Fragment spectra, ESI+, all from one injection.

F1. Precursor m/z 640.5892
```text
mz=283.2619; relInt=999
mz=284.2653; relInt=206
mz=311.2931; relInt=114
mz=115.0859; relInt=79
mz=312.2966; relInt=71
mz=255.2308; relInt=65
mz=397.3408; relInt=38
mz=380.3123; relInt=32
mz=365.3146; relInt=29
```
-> Best ion formula, uncertain: C39H78NO5+. RT = 724 s.
Assigned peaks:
255.2308: C16H31O2+
283.2619: C18H35O2+
311.2931: C20H39O2+

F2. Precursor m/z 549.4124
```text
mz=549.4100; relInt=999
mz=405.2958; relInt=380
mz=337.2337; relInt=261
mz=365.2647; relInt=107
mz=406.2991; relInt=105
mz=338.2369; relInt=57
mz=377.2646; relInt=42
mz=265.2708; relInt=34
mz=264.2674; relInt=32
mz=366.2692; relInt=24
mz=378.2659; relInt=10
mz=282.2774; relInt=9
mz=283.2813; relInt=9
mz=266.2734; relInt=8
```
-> Best ion formula, uncertain: C31H58NaO6+. RT = 763 s.
Assigned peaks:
337.2337: C18H34NaO4+
365.2647: C20H38NaO4+
377.2646: C21H38NaO4+
405.2958: C23H42NaO4+
549.4100: precursor

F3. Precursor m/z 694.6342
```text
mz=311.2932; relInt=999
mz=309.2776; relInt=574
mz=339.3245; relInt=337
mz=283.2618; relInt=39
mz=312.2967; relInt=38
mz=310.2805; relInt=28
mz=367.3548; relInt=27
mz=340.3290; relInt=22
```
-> Best ion formula, uncertain: C43H84NO5+. Estimated probability 0.77. RT = 764 s.
Assigned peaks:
309.2776: C20H37O2+
311.2932: C20H39O2+
339.3245: C22H43O2+

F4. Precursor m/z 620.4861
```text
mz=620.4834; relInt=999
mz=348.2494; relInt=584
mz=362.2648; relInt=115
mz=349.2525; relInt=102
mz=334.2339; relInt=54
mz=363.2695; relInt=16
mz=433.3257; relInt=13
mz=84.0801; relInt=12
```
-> Tentative formulas, best first: C35H67NNaO6+, score 0.09. RT = 775 s

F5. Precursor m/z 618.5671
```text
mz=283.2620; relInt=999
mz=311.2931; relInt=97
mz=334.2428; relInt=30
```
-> Tentative formulas, best first: C36H76NO6+, score 0.88. The first would be C36H72O6 as [M+NH4]+. Under C36H76NO6+: fragment formulas: 311.2931 C20H39O2+, 283.2620 C18H35O2+. RT = 785 s

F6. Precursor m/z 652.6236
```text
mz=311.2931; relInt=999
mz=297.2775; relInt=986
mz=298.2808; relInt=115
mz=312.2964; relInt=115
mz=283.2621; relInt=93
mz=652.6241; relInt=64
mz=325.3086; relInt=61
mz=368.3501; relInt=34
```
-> Best ion formula, uncertain: C41H82NO4+. Estimated probability 0.81. RT = 817 s.
Assigned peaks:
283.2621: C18H35O2+
297.2775: C19H37O2+
311.2931: C20H39O2+
325.3086: C21H41O2+
652.6241: precursor

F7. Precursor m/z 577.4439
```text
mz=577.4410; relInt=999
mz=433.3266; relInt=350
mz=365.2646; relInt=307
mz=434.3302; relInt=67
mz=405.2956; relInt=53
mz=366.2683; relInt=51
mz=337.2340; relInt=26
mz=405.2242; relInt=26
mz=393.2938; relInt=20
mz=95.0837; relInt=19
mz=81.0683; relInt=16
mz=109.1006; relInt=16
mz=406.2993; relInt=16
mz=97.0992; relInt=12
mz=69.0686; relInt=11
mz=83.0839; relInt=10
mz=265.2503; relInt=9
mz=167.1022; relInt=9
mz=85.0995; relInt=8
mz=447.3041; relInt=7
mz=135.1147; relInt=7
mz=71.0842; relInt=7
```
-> Ion C33H62NaO6+, likely [M+Na]+ of C33H62O6; structure open. Likely class: Glycerolipids. Estimated probability 0.75. RT = 828 s.
Assigned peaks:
109.1006: C8H13+
337.2340: C18H34NaO4+
365.2646: C20H38NaO4+
405.2956: C23H42NaO4+
433.3266: C25H46NaO4+
577.4410: precursor

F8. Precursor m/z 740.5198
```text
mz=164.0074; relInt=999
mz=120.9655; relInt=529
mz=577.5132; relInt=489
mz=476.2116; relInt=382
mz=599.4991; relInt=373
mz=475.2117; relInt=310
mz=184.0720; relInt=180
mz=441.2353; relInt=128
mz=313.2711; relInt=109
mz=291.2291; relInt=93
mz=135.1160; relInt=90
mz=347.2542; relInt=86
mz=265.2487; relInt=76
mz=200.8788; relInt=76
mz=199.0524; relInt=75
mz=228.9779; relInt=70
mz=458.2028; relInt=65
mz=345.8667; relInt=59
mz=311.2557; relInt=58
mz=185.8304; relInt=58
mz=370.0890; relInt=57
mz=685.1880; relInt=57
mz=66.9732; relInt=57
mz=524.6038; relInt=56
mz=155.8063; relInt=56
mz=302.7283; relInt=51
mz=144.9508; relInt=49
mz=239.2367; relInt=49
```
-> Best ion formula, uncertain: C39H76NNaO8P+. Likely class: Glycerophospholipids. Estimated probability 0.89. RT = 837 s.
Assigned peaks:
135.1160: C10H15+
164.0074: C2H8NNaO4P+
265.2487: C16H34NaO+
311.2557: C19H35O3+
313.2711: C19H37O3+
347.2542: C20H36NaO3+
441.2353: C21H39NaO6P+
577.5132: C35H70NaO4+
599.4991: C37H68NaO4+

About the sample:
Source given for the study: environmental samples
Acquired on: LTQ Orbitrap Elite
Preparation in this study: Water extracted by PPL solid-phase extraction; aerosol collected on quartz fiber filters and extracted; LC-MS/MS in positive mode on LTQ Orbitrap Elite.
Method: LC-MS/MS positive mode, LTQ Orbitrap Elite
Latitude and longitude as deposited: 32.55 N, 117.08 W
Material: seawater or river water
Site: Tijuana River
Setting: river water (Tijuana River)
Extract: PPL solid-phase extraction
Project: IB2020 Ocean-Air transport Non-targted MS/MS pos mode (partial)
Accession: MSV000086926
